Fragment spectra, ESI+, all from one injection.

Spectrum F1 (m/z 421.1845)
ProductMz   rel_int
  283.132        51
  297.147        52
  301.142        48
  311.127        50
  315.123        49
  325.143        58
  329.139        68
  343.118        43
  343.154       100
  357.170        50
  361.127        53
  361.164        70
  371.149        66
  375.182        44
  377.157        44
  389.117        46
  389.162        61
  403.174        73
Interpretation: Tentative formulas, best first: C23H25N4O4+, score 0.09. Mass differences fit H2O to 403.174, C2H4O2 to 361.164. tR 6.2 min.

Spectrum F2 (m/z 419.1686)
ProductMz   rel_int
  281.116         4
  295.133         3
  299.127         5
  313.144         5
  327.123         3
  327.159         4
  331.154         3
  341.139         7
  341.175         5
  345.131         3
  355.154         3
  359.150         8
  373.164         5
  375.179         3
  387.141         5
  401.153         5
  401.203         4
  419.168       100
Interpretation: Tentative composition C22H27O8+. tR 6.3 min.

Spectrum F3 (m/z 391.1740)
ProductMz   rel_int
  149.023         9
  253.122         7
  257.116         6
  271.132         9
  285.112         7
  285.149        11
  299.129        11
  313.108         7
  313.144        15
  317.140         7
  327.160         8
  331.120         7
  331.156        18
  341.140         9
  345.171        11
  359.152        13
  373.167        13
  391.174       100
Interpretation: Ion formula C21H27O7+; adduct and structure open. A better scan would help confirm this. tR 6.3 min.

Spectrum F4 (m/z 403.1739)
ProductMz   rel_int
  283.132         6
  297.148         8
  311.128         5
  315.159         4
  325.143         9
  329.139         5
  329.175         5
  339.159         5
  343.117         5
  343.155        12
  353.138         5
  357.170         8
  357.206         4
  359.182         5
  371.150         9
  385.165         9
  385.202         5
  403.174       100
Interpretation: C22H27O7+; most likely C22H26O7 as [M+H]+. No structure assigned. tR 6.7 min.

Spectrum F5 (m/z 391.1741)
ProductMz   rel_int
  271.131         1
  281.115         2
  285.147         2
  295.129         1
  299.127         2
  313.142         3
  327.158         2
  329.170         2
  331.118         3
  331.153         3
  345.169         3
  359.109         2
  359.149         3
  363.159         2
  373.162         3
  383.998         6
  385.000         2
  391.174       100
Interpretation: Peaks explained: 373.162 C21H25O6+, 359.149 C20H23O6+. C21H27O7+; most likely C21H26O7 as [M+H]+. No structure assigned. Likely class: Prenol lipids. tR 6.6 min.
Chance of each structure for C21H26O7 [M+H]+: Salvinorin B, COC(=O)C1CC(O)C(=O)C2C1(C)CCC1C(=O)OC(c3ccoc3)CC12C, p=0.50 | something else, p=0.50

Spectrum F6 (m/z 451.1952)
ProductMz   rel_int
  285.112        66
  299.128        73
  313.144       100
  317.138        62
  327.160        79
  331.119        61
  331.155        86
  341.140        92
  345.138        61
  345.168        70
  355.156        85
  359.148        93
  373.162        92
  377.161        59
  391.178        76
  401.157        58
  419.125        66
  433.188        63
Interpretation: C23H31O9+; most likely C23H30O9 as [M+H]+. No structure assigned. tR 6.6 min.

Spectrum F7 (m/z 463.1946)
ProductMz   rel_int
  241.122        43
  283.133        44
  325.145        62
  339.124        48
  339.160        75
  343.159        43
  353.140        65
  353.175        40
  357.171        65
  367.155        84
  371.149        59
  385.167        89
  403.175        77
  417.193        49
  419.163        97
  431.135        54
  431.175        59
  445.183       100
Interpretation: Main product ions: 445.183 C24H29O8+, 371.149 C21H23O6+, 283.133 C18H19O3+. Tentative composition C24H31O9+. tR 6.5 min.

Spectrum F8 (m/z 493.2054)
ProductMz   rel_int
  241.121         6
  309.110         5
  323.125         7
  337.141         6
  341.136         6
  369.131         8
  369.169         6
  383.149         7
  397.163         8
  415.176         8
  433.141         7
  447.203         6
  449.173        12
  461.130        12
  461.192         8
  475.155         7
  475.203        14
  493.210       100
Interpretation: C25H33O10+; most likely C25H32O10 as [M+H]+. No structure assigned. tR 6.3 min.

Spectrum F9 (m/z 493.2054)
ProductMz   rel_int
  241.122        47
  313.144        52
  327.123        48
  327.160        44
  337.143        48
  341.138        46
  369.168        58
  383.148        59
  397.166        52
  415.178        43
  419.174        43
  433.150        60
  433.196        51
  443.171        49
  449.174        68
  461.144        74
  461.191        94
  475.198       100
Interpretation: Tentative composition C25H33O10+. A better scan would help confirm this. tR 6.3 min.

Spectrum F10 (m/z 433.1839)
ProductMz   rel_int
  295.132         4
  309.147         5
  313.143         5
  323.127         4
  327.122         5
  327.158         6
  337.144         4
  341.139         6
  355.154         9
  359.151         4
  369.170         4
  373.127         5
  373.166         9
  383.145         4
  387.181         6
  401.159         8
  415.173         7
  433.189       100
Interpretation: Mass differences fit H2O to 415.173. tR 6.4 min.

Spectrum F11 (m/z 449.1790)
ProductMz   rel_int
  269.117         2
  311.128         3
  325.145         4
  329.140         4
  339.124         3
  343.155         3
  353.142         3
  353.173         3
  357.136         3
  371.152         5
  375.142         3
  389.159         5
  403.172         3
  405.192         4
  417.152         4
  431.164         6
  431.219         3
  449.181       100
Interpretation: Ion formula C23H29O9+; adduct and structure open. A better scan would help confirm this. tR 6.3 min.

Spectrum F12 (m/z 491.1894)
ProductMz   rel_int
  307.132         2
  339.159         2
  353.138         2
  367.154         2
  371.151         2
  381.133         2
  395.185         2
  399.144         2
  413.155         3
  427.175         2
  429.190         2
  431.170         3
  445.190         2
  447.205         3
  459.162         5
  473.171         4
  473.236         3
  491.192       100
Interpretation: Tentative composition C25H31O10+. tR 6.4 min.

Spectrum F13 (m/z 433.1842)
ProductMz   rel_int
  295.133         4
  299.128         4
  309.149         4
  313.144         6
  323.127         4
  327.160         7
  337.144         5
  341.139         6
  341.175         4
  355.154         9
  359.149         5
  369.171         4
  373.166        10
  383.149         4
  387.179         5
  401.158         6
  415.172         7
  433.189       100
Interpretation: Mass differences fit H2O to 415.172, CH4O to 401.158, CH2O2 to 387.179. tR 6.6 min.

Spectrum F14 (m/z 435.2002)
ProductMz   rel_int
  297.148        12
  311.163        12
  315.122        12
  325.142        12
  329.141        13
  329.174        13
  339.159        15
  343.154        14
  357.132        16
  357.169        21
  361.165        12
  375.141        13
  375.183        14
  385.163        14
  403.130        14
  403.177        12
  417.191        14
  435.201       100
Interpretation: Main product ions: 357.169 C21H25O5+, 357.132 C20H21O6+, 343.154 C20H23O5+, 339.159 C21H23O4+. C23H31O8+; most likely C23H30O8 as [M+H]+. No structure assigned. tR 6.8 min.

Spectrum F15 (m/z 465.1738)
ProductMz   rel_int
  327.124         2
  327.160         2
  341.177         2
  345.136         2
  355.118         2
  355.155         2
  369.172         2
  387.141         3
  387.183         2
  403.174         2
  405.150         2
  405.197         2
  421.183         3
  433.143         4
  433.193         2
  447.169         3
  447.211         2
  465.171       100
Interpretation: Tentative composition C23H29O10+. A better scan would help confirm this. tR 6.3 min.

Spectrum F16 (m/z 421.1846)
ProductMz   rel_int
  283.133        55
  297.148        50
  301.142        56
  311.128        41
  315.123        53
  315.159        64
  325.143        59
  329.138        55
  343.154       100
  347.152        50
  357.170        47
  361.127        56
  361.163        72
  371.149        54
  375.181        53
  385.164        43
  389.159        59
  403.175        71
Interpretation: Tentative formulas, best first: C23H25N4O4+, score 0.10. Mass differences fit 2 H2O to 385.164, C2H4O2 to 361.163. tR 6.2 min.

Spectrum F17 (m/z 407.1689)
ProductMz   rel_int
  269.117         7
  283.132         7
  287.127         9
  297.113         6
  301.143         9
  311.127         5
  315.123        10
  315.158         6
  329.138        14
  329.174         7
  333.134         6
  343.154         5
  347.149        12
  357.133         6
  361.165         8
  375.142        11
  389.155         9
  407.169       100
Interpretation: C21H27O8+; most likely C21H26O8 as [M+H]+. No structure assigned. tR 6.4 min.

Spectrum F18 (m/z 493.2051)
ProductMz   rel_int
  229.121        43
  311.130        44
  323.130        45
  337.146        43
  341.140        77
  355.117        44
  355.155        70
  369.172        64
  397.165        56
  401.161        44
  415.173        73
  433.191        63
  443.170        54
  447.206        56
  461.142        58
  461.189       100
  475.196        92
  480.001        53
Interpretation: Tentative composition C25H33O10+. A better scan would help confirm this. tR 6.8 min.

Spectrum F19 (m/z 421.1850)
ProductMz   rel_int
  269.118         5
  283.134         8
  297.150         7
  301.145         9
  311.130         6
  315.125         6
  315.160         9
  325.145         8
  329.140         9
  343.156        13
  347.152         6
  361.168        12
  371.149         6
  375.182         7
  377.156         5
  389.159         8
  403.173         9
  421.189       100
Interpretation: Mass differences fit H2O to 403.173, CH4O to 389.159. tR 6.7 min.

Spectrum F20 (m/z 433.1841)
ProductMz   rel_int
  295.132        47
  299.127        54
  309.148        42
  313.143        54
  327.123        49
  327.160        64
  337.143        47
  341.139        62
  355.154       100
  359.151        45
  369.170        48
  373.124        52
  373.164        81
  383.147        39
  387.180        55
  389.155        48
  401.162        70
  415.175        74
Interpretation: No confident match or formula. tR 6.2 min.

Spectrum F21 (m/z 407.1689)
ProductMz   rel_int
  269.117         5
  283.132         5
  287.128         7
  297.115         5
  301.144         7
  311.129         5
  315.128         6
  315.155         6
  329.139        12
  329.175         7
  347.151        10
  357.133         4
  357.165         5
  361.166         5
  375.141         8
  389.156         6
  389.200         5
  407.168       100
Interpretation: Tentative composition C21H27O8+. A better scan would help confirm this. tR 6.7 min.

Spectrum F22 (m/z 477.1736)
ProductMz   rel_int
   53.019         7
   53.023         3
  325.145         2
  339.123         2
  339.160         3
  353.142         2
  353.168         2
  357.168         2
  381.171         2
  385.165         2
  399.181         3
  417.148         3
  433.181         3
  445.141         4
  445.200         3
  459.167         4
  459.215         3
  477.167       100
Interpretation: Mass differences fit CO2 to 433.181. tR 6.4 min.

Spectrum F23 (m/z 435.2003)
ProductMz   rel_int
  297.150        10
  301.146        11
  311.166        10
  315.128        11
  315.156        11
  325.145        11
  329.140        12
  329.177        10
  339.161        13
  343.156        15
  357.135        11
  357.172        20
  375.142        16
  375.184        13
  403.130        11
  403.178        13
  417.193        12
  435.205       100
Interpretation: Ion formula C23H31O8+; adduct and structure open. A better scan would help confirm this. tR 6.7 min.

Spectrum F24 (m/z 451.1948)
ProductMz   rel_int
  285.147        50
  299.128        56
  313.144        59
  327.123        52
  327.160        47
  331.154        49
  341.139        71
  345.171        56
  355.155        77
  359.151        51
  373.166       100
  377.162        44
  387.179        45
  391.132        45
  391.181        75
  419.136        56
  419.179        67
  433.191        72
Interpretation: Tentative composition C23H31O9+. A better scan would help confirm this. tR 6.3 min.

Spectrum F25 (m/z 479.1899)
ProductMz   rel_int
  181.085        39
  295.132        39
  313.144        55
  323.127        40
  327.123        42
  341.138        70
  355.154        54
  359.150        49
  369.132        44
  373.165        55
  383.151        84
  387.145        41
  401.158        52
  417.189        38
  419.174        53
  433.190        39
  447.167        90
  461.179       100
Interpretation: Mass differences fit H2O to 461.179. tR 6.2 min.

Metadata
Source given for the study: environmental samples
MS platform: Q Exactive
Material: deep seawater dissolved organic matter
Setting: Eastern Tropical North Pacific, deep water (>500 m)
Data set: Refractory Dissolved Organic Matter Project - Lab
Keywords: dissolved organic matter
